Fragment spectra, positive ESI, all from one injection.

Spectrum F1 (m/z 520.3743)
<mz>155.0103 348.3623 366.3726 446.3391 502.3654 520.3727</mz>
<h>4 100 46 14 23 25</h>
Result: Peaks explained: 502.3654 C27H53NO5P+, 446.3391 C24H49NO4P+, 366.3726 C24H48NO+, 348.3623 C24H46N+. Probably LPC O-19:2, C27H54NO6P, as [M+H]+. Retention 1989 s.

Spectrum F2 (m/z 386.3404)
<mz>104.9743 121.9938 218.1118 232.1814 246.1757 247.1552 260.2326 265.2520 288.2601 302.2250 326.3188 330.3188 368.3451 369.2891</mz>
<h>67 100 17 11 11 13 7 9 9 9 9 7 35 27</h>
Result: The ion is C26H44NO+. A better scan would help confirm this. Some main peaks are unassigned, so the spectrum may be mixed. Retention 1992 s.

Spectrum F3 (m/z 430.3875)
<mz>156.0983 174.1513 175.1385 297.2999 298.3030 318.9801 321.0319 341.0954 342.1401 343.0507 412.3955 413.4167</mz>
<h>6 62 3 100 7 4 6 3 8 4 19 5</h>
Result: The ion is C25H52NO4+. A better scan would help confirm this. Retention 1993 s.

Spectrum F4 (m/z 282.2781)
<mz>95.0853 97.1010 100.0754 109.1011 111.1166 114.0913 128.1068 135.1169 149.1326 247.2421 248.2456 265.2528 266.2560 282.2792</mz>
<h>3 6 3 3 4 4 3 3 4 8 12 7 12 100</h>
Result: The ion is C18H36NO+. Likely class: Fatty Acyls. Retention 1994 s.

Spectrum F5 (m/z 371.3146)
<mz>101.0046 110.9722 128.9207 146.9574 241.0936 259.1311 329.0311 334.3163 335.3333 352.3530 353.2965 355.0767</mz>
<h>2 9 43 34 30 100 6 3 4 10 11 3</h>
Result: Ion formula probably C22H43O4+. A better scan would help confirm this. Some main peaks are unassigned, so the spectrum may be mixed. Retention 1997 s.

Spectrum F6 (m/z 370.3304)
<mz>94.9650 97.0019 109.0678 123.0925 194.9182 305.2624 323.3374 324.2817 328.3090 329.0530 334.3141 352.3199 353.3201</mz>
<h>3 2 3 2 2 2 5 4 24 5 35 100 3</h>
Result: C22H44NO3+; most likely C22H43NO3 as [M+H]+. No structure assigned. A better scan would help confirm this. Retention 2000 s.
Candidates for C22H43NO3 [M+H]+, with the chance of each: 2-acetamidoicosanoic acid, CCCCCCCCCCCCCCCCCCC(NC(C)=O)C(=O)O, p=0.17; other, p=0.83

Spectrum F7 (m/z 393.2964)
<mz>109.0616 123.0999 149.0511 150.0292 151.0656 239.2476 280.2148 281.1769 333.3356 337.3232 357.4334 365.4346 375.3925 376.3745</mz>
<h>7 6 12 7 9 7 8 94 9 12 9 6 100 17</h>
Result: Ion formula probably C22H42NaO4+. This ion alone may not settle the call. Retention 2006 s.

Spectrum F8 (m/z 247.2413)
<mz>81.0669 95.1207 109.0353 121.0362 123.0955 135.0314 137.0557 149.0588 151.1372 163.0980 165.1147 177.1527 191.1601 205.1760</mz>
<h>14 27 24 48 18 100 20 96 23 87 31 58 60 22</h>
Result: The ion is C18H31+. A better scan would help confirm this. Some main peaks are unassigned, so the spectrum may be mixed. Retention 2007 s.

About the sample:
Species: Homo sapiens
MS platform: LTQ Orbitrap Velos
Preparation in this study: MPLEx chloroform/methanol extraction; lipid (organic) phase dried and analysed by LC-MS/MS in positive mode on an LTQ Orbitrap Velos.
This injection: time: 7 hours; material: Calu-3 2B4 cells; method: lipidomics, positive mode; treatment: MERS-CoV delta35 mutant infection
Dataset: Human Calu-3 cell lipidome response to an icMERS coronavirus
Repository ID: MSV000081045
